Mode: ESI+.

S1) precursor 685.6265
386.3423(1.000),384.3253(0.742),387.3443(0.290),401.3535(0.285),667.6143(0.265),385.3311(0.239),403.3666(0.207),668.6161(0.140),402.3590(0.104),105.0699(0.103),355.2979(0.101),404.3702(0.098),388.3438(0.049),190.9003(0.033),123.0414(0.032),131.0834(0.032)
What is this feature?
Tentative composition C44H81N2O3+. (p = 0.59). tR 11.1 min.
Peaks:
105.0699 C8H9+
355.2979 C25H39O+
384.3253 C26H42NO+
386.3423 C26H44NO+
401.3535 C26H45N2O+
403.3666 C26H47N2O+
667.6143 C44H79N2O2+ (loss of H2O)
Ranked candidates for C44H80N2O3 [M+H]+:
CCCCCCCCCCCCCCCCCC(=O)NCc1cccc(CNC(=O)CCCCCCCCCCC(O)CCCCCC)c1 (0.26)
not listed (0.74)

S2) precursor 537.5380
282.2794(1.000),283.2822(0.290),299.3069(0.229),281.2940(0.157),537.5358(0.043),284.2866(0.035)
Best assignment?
Tentatively N-[2-(hexadecanoylamino)ethyl]hexadecanamide, CCCCCCCCCCCCCCCC(=O)NCCNC(=O)CCCCCCCCCCCCCCC or a related isomer (C34H68N2O2, [M+H]+). Class: Fatty Acyls. (p = 0.68). tR 12.0 min.
Peaks:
281.2940 C18H37N2+
282.2794 C18H36NO+
299.3069 C18H39N2O+
537.5358 C34H69N2O2+ precursor
Ranked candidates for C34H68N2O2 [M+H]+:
N-[2-(hexadecanoylamino)ethyl]hexadecanamide, CCCCCCCCCCCCCCCC(=O)NCCNC(=O)CCCCCCCCCCCCCCC (0.68)
not listed (0.32)

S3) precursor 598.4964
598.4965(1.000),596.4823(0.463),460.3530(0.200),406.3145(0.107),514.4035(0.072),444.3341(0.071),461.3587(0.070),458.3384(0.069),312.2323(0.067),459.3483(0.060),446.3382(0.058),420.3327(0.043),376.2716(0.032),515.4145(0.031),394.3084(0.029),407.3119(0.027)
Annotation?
Ranked ion formulas (unconfirmed): C35H69NO4P+, score 0.11. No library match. tR 9.7 min.

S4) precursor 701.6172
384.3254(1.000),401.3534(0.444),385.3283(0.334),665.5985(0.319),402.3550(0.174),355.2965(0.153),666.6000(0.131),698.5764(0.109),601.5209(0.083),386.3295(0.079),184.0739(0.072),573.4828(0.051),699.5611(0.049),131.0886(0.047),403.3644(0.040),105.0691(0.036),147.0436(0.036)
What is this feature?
Tentative composition C44H81N2O4+. Class: Fatty Acyls. (p = 0.67). tR 9.6 min.
Peaks:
184.0739 C12H10NO+
384.3254 C26H42NO+
401.3534 C26H45N2O+
573.4828 C37H65O4+ (loss of C7H16N2)
665.5985 C44H77N2O2+ (loss of 2 H2O)
Ranked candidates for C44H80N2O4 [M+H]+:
CCCCCCC(O)CCCCCCCCCCC(=O)NCc1cccc(CNC(=O)CCCCCCCCCCC(O)CCCCCC)c1 (0.28)
CCCCCCC(O)CCCCCCCCCCC(=O)NCc1ccc(CNC(=O)CCCCCCCCCCC(O)CCCCCC)cc1 (0.17)
CCCCCCCC(O)CCCCCCCCCC(=O)NCc1cccc(CNC(=O)CCCCCCCCCC(O)CCCCCCC)c1 (0.03)
not listed (0.52)

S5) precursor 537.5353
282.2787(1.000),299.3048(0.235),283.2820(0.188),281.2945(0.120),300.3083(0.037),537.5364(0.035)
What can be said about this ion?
Tentatively N-[2-(hexadecanoylamino)ethyl]hexadecanamide, CCCCCCCCCCCCCCCC(=O)NCCNC(=O)CCCCCCCCCCCCCCC or a related isomer (C34H68N2O2, [M+H]+). Class: Fatty Acyls. (p = 0.68). tR 12.0 min.
Peaks:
281.2945 C18H37N2+
282.2787 C18H36NO+
299.3048 C18H39N2O+
537.5364 C34H69N2O2+ precursor
Ranked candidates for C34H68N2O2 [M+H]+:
N-[2-(hexadecanoylamino)ethyl]hexadecanamide, CCCCCCCCCCCCCCCC(=O)NCCNC(=O)CCCCCCCCCCCCCCC (0.68)
not listed (0.32)

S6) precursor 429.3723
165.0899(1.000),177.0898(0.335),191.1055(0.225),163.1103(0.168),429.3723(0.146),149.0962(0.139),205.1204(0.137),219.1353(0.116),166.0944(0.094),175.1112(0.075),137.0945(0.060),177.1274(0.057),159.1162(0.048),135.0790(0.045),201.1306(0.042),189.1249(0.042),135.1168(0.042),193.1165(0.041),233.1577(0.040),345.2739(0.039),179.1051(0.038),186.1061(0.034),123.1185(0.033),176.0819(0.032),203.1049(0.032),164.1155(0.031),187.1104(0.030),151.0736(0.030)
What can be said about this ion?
Tentative composition C29H49O2+. (p = 0.58). tR 10.5 min.
Peaks:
135.0790 C9H11O+
135.1168 C10H15+
137.0945 C9H13O+
149.0962 C10H13O+
159.1162 C12H15+
163.1103 C11H15O+
165.0899 C10H13O2+
175.1112 C12H15O+
177.0898 C11H13O2+
177.1274 C12H17O+
191.1055 C12H15O2+
205.1204 C13H17O2+
429.3723 C29H49O2+ precursor
Ranked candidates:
Cc1c(C)c2c(c(C)c1O)C=CC(C)(CCCC(C)CCCC(C)CCCC(C)C)O2 as [M+H]+ (0.30)
Tocopherylquinone, CC1=C(C)C(=O)C(CCC(C)(O)CCCC(C)CCCC(C)CCCC(C)C)=C(C)C1=O as [M+H-H2O]+ (0.07)
not listed (0.63)

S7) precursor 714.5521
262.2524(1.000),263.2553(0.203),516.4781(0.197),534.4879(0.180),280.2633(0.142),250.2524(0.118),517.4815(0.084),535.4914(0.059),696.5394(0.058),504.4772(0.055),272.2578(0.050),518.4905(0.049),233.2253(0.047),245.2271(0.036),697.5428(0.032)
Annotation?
A weak lead: HexCer 34:2;O3, C40H75NO9, [M+H]+. (p = 0.53). tR 9.9 min.
Peaks:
233.2253 C17H29+
250.2524 C17H32N+
262.2524 C18H32N+
272.2578 C16H34NO2+
280.2633 C18H34NO+
504.4772 C33H62NO2+
516.4781 C34H62NO2+ (loss of C6H14O7)
518.4905 C34H64NO2+ (loss of C6H12O7)
534.4879 C34H64NO3+ (loss of C6H12O6)
696.5394 C40H74NO8+ (loss of H2O)

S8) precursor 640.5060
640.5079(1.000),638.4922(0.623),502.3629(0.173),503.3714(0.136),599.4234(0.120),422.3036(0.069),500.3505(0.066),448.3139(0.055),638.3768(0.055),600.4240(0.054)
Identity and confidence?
Ranked ion formulas (unconfirmed): C44H66NO2+, score 0.24. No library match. tR 9.6 min.

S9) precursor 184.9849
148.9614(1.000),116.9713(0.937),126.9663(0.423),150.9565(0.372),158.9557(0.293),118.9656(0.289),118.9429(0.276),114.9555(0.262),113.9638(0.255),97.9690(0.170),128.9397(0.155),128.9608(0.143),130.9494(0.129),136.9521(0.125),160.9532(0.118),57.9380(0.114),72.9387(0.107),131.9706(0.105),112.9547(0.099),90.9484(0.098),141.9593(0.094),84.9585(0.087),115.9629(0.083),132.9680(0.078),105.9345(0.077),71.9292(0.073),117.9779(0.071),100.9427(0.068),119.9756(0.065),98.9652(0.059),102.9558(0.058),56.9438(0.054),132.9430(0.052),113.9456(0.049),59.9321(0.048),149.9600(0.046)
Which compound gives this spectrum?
Likely inorganic or metal-containing ion. (p = 0.80). tR 13.3 min.

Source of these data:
Source given for the study: food metagenome
Acquired on: maXis
Preparation in this study: Standard ethanol extraction of food; C18 reversed-phase UHPLC, Bruker maXis Impact QTOF, positive polarity LC-MS/MS.
Study design: Untargeted LC-MS/MS profiling of many fruit, vegetable and mixed food items from the Global FoodOmics project, each extracted with ethanol. The design is a catalogue of different foods, with blanks and standard mixes.
Method: C18 UHPLC, positive mode, maXis Impact
Extract: ethanol
Material: Lemon_peel
Study: GFOP - Food - plate26 fruit/veg mixed
Accession: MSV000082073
